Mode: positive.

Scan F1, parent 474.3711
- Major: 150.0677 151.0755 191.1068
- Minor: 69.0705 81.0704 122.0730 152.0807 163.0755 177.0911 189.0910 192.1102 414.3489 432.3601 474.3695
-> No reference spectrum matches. Formula: undetermined. Retention 509 s.

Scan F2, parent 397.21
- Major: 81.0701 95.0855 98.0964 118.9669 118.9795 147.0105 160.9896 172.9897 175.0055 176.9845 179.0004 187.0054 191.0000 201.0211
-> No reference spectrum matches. Formula: undetermined. Low-mass fragments fit 98.0964 C6H12N+, 95.0855 C7H11+, 81.0701 C6H9+. Retention 464 s.

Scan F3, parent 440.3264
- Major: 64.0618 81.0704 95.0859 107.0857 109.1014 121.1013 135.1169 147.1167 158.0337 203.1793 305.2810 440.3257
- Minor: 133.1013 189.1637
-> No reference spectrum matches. Formula: undetermined. Low-mass fragments fit 147.1167 C11H15+, 135.1169 C10H15+, 133.1013 C10H13+, 109.1014 C8H13+, 107.0857 C8H11+, 95.0859 C7H11+, 81.0704 C6H9+. Retention 455 s.

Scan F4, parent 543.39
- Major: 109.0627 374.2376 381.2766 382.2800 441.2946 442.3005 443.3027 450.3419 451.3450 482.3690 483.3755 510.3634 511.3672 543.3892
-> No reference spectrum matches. Formula: undetermined. Retention 470 s.

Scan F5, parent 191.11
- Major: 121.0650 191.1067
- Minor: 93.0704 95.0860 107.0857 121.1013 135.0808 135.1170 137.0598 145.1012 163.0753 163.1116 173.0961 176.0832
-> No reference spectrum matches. Formula: undetermined. Retention 456 s.

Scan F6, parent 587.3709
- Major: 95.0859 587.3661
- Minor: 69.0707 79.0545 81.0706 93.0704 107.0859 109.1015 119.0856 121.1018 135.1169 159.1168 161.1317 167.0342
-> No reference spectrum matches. Formula: undetermined. Low-mass fragments fit 159.1168 C12H15+, 135.1169 C10H15+, 119.0856 C9H11+, 109.1015 C8H13+, 107.0859 C8H11+, 95.0859 C7H11+, 93.0704 C7H9+, 81.0706 C6H9+, 79.0545 C6H7+. Retention 465 s.

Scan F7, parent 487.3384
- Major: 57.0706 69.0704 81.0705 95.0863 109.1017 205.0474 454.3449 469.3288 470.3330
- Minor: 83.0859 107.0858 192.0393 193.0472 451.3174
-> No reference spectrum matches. Formula: undetermined. Low-mass fragments fit 109.1017 C8H13+, 107.0858 C8H11+, 95.0863 C7H11+, 83.0859 C6H11+, 81.0705 C6H9+, 69.0704 C5H9+, 57.0706 C4H9+. Retention 472 s.

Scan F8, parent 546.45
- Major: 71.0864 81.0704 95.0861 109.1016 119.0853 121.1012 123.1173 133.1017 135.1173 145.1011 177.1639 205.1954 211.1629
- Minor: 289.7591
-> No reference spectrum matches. Formula: undetermined. Low-mass fragments fit 145.1011 C11H13+, 135.1173 C10H15+, 133.1017 C10H13+, 123.1173 C9H15+, 119.0853 C9H11+, 109.1016 C8H13+, 95.0861 C7H11+, 81.0704 C6H9+. Retention 511 s.

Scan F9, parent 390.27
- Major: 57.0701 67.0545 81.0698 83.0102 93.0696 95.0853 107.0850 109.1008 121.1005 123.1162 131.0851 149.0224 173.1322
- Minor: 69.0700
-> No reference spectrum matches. Formula: undetermined. Low-mass fragments fit 173.1322 C13H17+, 131.0851 C10H11+, 109.1008 C8H13+, 107.0850 C8H11+, 95.0853 C7H11+, 93.0696 C7H9+, 81.0698 C6H9+, 69.0700 C5H9+, 67.0545 C5H7+, 57.0701 C4H9+. Retention 461 s.

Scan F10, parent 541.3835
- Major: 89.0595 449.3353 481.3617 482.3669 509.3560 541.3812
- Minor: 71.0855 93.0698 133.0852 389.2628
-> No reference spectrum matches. Formula: undetermined. Low-mass fragments fit 93.0698 C7H9+, 89.0595 C4H9O2+, 71.0855 C5H11+. Retention 462 s.

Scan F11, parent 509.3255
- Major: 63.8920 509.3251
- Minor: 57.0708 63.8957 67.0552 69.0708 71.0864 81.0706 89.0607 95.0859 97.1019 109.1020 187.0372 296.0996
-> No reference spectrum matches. Formula: undetermined. Low-mass fragments fit 109.1020 C8H13+, 97.1019 C7H13+, 95.0859 C7H11+, 81.0706 C6H9+. Retention 452 s.

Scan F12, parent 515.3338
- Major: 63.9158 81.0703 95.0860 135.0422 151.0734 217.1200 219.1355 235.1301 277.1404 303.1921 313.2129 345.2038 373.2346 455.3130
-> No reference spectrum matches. Formula: undetermined. Low-mass fragments fit 95.0860 C7H11+, 81.0703 C6H9+. Retention 467 s.

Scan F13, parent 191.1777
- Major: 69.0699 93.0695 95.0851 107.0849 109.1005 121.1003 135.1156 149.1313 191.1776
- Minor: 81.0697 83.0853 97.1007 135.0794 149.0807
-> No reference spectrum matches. Formula: undetermined. Low-mass fragments fit 97.1007 C7H13+, 95.0851 C7H11+, 93.0695 C7H9+, 83.0853 C6H11+, 81.0697 C6H9+, 69.0699 C5H9+. Retention 466 s.

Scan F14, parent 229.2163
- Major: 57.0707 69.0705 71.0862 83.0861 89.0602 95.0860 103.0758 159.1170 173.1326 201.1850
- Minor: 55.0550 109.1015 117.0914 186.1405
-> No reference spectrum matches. Formula: undetermined. Low-mass fragments fit 117.0914 C6H13O2+, 103.0758 C5H11O2+, 89.0602 C4H9O2+, 83.0861 C6H11+, 71.0862 C5H11+, 69.0705 C5H9+, 55.0550 C4H7+. Retention 459 s.

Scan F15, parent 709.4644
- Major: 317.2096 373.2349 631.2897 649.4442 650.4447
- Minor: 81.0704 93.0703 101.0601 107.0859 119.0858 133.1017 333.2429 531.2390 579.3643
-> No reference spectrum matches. Formula: undetermined. Low-mass fragments fit 133.1017 C10H13+, 119.0858 C9H11+, 107.0859 C8H11+, 101.0601 C5H9O2+, 93.0703 C7H9+, 81.0704 C6H9+. Retention 477 s.

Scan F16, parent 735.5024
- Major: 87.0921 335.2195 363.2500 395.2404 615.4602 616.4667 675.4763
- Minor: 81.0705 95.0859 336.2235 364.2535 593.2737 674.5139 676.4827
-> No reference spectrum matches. Formula: undetermined. Low-mass fragments fit 95.0859 C7H11+, 87.0921 C4H11N2+, 81.0705 C6H9+. Retention 504 s.

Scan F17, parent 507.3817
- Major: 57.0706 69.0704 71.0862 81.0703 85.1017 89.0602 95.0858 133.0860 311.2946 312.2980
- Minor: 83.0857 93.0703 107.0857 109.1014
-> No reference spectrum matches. Formula: undetermined. Low-mass fragments fit 133.0860 C6H13O3+, 109.1014 C8H13+, 107.0857 C8H11+, 95.0858 C7H11+, 93.0703 C7H9+, 89.0602 C4H9O2+, 85.1017 C6H13+, 83.0857 C6H11+, 81.0703 C6H9+, 71.0862 C5H11+, 69.0704 C5H9+, 57.0706 C4H9+. Retention 505 s.

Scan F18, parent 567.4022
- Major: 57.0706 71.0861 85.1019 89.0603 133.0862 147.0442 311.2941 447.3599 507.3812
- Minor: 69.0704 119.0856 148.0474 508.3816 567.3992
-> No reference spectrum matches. Formula: undetermined. Low-mass fragments fit 133.0862 C6H13O3+, 119.0856 C9H11+, 89.0603 C4H9O2+, 85.1019 C6H13+, 71.0861 C5H11+, 69.0704 C5H9+, 57.0706 C4H9+. Retention 494 s.

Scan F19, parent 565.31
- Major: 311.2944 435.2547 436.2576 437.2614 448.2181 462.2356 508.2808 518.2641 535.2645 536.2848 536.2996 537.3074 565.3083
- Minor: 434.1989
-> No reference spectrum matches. Formula: undetermined. Retention 510 s.

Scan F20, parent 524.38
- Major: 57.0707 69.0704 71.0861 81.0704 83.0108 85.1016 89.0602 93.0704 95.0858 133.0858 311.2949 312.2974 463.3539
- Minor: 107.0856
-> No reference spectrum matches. Formula: undetermined. Low-mass fragments fit 107.0856 C8H11+, 95.0858 C7H11+, 93.0704 C7H9+, 89.0602 C4H9O2+, 85.1016 C6H13+, 81.0704 C6H9+, 71.0861 C5H11+, 69.0704 C5H9+. Retention 504 s.

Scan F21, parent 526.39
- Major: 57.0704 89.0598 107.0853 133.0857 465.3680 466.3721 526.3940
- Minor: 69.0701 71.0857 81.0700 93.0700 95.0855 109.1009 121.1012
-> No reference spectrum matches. Formula: undetermined. Low-mass fragments fit 109.1009 C8H13+, 107.0853 C8H11+, 95.0855 C7H11+, 93.0700 C7H9+, 89.0598 C4H9O2+, 81.0700 C6H9+, 71.0857 C5H11+, 69.0701 C5H9+, 57.0704 C4H9+. Retention 463 s.

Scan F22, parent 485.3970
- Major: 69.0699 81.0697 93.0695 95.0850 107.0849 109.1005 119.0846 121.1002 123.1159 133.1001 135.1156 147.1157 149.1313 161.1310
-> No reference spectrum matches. Formula: undetermined. Low-mass fragments fit 95.0850 C7H11+, 93.0695 C7H9+, 81.0697 C6H9+, 69.0699 C5H9+. Retention 466 s.

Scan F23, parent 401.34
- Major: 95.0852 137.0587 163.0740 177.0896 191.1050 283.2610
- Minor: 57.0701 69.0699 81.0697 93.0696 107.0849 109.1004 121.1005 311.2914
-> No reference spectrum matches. Formula: undetermined. Low-mass fragments fit 95.0852 C7H11+, 93.0696 C7H9+, 81.0697 C6H9+, 69.0699 C5H9+, 57.0701 C4H9+. Retention 463 s.

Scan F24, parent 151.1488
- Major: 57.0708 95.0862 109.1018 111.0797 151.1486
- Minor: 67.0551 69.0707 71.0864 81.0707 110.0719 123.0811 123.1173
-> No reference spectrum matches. Formula: undetermined. Low-mass fragments fit 123.1173 C9H15+, 109.1018 C8H13+, 95.0862 C7H11+, 81.0707 C6H9+. Retention 475 s.

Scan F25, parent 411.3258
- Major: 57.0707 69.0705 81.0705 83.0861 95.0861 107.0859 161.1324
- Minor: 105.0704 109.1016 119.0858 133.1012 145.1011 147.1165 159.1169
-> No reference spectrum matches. Formula: undetermined. Low-mass fragments fit 161.1324 C12H17+, 159.1169 C12H15+, 147.1165 C11H15+, 145.1011 C11H13+, 133.1012 C10H13+, 119.0858 C9H11+, 109.1016 C8H13+, 107.0859 C8H11+, 105.0704 C8H9+, 95.0861 C7H11+, 83.0861 C6H11+, 81.0705 C6H9+, 69.0705 C5H9+. Retention 502 s.

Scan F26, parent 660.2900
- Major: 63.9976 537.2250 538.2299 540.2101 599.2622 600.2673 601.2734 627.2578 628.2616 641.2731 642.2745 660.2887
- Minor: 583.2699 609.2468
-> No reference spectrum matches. Formula: undetermined. Retention 485 s.

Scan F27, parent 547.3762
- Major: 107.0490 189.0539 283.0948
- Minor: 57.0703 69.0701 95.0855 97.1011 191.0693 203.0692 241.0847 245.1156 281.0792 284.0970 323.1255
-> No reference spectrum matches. Formula: undetermined. Low-mass fragments fit 97.1011 C7H13+, 95.0855 C7H11+, 69.0701 C5H9+, 57.0703 C4H9+. Retention 464 s.

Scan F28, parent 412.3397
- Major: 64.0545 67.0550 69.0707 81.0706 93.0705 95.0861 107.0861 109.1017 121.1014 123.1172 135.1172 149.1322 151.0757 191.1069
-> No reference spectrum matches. Formula: undetermined. Low-mass fragments fit 149.1322 C11H17+, 135.1172 C10H15+, 123.1172 C9H15+, 109.1017 C8H13+, 107.0861 C8H11+, 95.0861 C7H11+, 93.0705 C7H9+, 81.0706 C6H9+. Retention 461 s.

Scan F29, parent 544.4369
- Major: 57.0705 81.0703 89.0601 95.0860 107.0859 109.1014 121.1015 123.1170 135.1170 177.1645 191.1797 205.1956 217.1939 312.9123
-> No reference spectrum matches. Formula: undetermined. Low-mass fragments fit 135.1170 C10H15+, 123.1170 C9H15+, 109.1014 C8H13+, 107.0859 C8H11+, 95.0860 C7H11+, 89.0601 C4H9O2+, 81.0703 C6H9+, 57.0705 C4H9+. Retention 511 s.

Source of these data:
Organism: Euphorbiaceae
Instrument: Q-Exactive Plus
Study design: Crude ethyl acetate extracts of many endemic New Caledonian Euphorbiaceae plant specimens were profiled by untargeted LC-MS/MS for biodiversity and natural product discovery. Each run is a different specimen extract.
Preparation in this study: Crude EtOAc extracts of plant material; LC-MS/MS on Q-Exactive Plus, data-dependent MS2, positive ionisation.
Method: Q-Exactive Plus, ddMS2, positive mode
Setting: New Caledonia
Extract: ethyl acetate
Material: plant crude extract
Data set: New Caledonian Euphorbiaceae part2
